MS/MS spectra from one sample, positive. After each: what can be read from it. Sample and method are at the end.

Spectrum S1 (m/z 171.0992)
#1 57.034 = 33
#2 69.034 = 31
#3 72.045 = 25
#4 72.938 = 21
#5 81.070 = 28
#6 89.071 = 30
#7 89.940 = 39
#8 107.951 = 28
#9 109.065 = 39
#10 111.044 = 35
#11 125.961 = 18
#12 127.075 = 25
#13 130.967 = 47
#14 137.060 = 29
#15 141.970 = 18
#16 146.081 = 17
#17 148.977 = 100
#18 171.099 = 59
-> By mass alone: 127.075 C7H11O2+, 111.044 C6H7O2+. No formula scored well. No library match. It comes off at 80 s.

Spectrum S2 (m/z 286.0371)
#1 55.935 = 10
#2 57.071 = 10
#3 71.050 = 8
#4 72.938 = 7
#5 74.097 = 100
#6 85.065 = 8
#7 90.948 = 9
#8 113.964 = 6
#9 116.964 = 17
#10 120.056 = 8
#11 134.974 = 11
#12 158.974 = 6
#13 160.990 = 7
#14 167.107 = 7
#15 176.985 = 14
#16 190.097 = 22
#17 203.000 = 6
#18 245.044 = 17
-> By mass alone: 120.056 C6H6N3+, 85.065 C5H9O+, 74.097 C4H12N+, 71.050 C4H7O+. No formula scored well. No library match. It comes off at 80 s.

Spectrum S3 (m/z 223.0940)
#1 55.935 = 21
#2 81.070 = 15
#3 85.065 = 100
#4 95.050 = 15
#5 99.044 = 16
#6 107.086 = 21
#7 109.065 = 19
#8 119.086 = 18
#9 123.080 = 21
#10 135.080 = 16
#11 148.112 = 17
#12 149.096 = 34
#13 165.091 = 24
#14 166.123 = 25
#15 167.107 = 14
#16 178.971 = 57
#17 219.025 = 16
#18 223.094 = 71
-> C10H16NaO4+; most likely C10H16O4 as [M+Na]+. No structure assigned. This ion alone may not settle the call. Estimated probability 0.77. It comes off at 80 s.
Assigned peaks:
81.070 C6H9+
85.065 C5H9O+
95.050 C6H7O+
99.044 C5H7O2+
107.086 C8H11+
109.065 C7H9O+
119.086 C9H11+
165.091 C10H13O2+
223.094 C10H16NaO4+ (precursor)

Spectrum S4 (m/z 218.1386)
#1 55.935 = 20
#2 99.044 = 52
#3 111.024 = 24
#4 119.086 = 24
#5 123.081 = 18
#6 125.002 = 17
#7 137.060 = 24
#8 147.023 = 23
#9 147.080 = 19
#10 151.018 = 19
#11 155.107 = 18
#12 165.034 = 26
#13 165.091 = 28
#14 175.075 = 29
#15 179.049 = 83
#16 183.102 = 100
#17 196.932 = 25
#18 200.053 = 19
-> Composition C10H20NO4+; not identified further. Much of the strong signal is not assigned to this ion. It comes off at 80 s.

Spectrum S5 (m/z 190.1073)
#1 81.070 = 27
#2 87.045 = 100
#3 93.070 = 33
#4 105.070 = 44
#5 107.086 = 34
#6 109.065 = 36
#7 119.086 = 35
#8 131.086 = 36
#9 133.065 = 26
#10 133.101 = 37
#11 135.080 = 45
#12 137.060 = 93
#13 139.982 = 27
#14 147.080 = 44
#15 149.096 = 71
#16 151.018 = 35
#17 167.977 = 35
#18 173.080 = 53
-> Composition C8H16NO4+; not identified further. Much of the strong signal is not assigned to this ion. It comes off at 81 s.

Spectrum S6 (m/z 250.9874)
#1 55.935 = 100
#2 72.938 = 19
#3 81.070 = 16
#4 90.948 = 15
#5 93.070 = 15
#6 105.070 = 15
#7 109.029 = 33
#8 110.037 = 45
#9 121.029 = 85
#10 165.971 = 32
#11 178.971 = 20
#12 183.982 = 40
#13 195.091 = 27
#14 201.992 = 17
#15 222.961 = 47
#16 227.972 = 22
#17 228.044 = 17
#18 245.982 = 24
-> By mass alone: 109.029 C6H5O2+. No formula scored well. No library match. It comes off at 81 s.

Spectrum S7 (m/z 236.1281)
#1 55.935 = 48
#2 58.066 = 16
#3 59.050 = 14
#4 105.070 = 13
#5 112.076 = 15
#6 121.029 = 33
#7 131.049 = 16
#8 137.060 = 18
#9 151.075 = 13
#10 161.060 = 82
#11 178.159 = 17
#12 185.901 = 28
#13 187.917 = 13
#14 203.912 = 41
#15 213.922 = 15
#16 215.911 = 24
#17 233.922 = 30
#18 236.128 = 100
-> Tentative composition C13H18NO3+. Estimated probability 0.83. It comes off at 82 s.
Assigned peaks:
58.066 C3H8N+
59.050 C3H7O+
105.070 C8H9+
112.076 C6H10NO+
121.029 C7H5O2+
131.049 C9H7O+
137.060 C8H9O2+
151.075 C9H11O2+
161.060 C10H9O2+
236.128 C13H18NO3+ (precursor)

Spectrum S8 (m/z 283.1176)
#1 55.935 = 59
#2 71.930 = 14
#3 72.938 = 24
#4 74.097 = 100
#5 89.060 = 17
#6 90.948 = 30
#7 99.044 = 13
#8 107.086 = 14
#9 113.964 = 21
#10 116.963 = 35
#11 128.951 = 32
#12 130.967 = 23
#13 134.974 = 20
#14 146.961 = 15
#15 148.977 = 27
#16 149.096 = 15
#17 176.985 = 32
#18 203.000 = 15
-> Tentative composition C14H19O6+. The call may need more than this one scan. Much of the strong signal is not assigned to this ion. It comes off at 83 s.

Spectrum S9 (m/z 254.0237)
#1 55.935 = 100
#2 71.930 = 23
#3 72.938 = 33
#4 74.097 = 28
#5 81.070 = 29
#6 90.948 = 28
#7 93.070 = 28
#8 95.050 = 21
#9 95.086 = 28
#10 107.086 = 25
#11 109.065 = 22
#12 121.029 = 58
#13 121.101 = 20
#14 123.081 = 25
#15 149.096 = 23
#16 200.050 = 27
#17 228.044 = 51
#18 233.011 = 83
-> Likely iron adduct ion: FeC11H13NONa+. This scan alone may not settle the call. Estimated probability 0.77. It comes off at 85 s.

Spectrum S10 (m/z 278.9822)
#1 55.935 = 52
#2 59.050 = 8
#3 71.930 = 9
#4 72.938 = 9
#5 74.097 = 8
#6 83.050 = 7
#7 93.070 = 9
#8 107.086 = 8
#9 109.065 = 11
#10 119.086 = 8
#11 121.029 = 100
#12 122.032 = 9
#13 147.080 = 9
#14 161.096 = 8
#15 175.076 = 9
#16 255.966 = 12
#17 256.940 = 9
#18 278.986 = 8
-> Likely inorganic or metal-containing ion. This scan alone may not settle the call. Estimated probability 0.78. It comes off at 85 s.

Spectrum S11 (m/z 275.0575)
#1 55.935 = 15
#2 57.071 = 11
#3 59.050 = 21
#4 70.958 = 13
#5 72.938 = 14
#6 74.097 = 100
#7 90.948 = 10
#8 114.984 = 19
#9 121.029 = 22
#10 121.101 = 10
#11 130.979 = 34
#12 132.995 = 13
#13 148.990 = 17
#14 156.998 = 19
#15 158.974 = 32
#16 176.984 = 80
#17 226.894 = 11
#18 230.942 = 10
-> By mass alone: 74.097 C4H12N+, 57.071 C4H9+. No formula scored well. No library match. It comes off at 88 s.

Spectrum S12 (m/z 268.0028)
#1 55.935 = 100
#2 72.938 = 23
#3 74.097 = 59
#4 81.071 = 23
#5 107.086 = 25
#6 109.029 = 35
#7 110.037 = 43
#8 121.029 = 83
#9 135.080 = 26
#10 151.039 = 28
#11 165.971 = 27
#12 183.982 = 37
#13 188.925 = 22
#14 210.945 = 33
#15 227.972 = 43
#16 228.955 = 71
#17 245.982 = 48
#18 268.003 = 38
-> By mass alone: 109.029 C6H5O2+. No formula scored well. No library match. It comes off at 89 s.

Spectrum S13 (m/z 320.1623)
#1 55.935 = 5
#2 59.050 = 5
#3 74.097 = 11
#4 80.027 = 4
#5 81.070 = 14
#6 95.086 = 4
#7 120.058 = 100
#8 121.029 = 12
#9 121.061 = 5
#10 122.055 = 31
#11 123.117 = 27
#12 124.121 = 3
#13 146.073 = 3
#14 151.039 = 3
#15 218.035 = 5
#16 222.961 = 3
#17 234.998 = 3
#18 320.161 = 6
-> By mass alone: 123.117 C9H15+, 81.070 C6H9+, 74.097 C4H12N+. No formula scored well. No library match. It comes off at 89 s.

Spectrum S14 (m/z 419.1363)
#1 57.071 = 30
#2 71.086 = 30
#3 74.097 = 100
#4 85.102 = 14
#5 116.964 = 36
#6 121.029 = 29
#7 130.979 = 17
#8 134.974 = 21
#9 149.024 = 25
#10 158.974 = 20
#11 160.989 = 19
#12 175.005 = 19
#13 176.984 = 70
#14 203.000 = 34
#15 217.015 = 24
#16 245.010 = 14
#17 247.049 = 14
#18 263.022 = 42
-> By mass alone: 85.102 C6H13+, 74.097 C4H12N+, 71.086 C5H11+. No formula scored well. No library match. It comes off at 89 s.

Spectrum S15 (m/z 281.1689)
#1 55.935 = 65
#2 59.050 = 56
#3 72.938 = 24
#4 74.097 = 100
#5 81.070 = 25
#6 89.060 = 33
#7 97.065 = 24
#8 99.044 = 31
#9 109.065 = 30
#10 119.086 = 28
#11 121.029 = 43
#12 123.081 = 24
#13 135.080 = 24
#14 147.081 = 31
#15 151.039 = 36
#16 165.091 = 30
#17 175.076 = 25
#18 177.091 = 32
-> By mass alone: 119.086 C9H11+, 109.065 C7H9O+, 97.065 C6H9O+, 81.070 C6H9+, 74.097 C4H12N+. No formula scored well. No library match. It comes off at 89 s.

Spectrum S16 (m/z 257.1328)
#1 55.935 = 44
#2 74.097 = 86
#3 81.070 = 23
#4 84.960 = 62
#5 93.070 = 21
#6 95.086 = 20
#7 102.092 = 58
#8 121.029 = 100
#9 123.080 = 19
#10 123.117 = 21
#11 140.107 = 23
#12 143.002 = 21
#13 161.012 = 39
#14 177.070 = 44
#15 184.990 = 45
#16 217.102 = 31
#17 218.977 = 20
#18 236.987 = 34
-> By mass alone: 140.107 C8H14NO+, 123.117 C9H15+, 102.092 C5H12NO+, 95.086 C7H11+, 93.070 C7H9+, 81.070 C6H9+, 74.097 C4H12N+. No formula scored well. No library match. It comes off at 90 s.

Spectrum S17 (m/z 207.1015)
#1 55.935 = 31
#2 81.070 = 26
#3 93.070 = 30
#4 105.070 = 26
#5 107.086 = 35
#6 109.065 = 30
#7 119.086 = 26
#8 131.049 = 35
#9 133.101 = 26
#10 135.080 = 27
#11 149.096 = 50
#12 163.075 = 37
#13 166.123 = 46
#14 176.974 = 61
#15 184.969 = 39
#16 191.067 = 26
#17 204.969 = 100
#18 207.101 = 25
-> Composition C12H15O3+; not identified further. Estimated probability 0.99. It comes off at 90 s.
Assigned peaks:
81.070 C6H9+
93.070 C7H9+
105.070 C8H9+
107.086 C8H11+
109.065 C7H9O+
119.086 C9H11+
131.049 C9H7O+
163.075 C10H11O2+
207.101 C12H15O3+ (precursor)

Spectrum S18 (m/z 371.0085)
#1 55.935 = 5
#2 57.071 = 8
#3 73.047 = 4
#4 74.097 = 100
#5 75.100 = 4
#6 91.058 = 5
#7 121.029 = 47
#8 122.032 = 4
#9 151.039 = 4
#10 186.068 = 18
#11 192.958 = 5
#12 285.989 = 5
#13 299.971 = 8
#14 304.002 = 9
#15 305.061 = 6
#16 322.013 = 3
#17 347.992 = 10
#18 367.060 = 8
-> By mass alone: 74.097 C4H12N+, 57.071 C4H9+. No formula scored well. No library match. It comes off at 90 s.

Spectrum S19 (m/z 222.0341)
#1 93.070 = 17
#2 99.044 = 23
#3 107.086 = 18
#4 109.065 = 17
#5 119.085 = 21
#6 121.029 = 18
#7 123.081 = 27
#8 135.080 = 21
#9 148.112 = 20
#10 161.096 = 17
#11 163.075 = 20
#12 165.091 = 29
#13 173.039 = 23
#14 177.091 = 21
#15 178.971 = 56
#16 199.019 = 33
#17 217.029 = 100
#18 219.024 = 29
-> No formula scored well. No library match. It comes off at 91 s.

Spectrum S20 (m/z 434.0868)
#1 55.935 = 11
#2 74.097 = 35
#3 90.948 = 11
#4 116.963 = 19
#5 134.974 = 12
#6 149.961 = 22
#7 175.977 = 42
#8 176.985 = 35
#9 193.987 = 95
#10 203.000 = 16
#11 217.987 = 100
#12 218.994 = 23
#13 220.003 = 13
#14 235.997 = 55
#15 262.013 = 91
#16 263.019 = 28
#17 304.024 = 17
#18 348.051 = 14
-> Likely iron adduct ion: FeC16H26O10+. Estimated probability 0.83. It comes off at 91 s.

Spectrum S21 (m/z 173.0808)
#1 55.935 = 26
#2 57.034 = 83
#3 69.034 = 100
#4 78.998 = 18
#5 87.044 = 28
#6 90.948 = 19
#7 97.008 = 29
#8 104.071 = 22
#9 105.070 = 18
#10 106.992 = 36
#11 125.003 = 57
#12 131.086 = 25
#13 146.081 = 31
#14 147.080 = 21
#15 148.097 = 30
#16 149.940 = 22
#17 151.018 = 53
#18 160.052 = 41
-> Composition C8H13O4+; not identified further. Much of the strong signal is not assigned to this ion. It comes off at 91 s.

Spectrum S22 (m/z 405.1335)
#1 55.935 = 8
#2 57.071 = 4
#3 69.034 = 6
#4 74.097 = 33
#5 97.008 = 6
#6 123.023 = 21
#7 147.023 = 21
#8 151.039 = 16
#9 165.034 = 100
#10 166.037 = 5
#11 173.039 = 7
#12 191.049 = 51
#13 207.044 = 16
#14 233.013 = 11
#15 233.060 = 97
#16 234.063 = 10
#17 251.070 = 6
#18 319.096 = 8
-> By mass alone: 151.039 C8H7O3+, 74.097 C4H12N+, 69.034 C4H5O+. No formula scored well. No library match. It comes off at 92 s.

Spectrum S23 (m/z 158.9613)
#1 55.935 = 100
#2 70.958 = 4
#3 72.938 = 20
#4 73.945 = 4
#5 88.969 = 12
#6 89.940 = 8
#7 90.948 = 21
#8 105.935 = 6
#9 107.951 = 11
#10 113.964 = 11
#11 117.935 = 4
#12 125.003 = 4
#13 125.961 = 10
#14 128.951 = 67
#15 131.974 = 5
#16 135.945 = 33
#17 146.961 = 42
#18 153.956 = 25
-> Likely inorganic or metal-containing ion. Estimated probability 0.80. It comes off at 92 s.

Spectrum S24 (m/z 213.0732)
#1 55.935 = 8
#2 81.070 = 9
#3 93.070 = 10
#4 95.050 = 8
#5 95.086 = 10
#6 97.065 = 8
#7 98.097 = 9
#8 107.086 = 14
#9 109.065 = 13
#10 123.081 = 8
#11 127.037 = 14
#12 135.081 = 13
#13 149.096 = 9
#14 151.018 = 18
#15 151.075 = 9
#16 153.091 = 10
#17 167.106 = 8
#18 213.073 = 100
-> C8H14NaO5+; most likely C8H14O5 as [M+Na]+. No structure assigned. This ion alone may not settle the call. Estimated probability 0.78. It comes off at 93 s.
Assigned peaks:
81.070 C6H9+
93.070 C7H9+
95.050 C6H7O+
95.086 C7H11+
97.065 C6H9O+
109.065 C7H9O+
127.037 C4H8NaO3+
213.073 C8H14NaO5+ (precursor)

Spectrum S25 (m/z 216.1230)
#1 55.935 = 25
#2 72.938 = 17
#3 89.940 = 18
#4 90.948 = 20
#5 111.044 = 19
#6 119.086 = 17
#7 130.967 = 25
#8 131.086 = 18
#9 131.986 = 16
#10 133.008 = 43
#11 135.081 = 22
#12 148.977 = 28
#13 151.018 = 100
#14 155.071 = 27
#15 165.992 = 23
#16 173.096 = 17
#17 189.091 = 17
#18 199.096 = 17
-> Tentative composition C10H18NO4+. Much of the strong signal is not assigned to this ion. It comes off at 93 s.

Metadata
Source given for the study: environmental samples
MS platform: Q Exactive HF
Preparation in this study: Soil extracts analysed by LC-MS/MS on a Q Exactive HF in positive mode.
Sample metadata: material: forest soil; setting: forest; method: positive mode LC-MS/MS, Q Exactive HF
Study: Tuebingen Forest Soil Meta-Metabolome
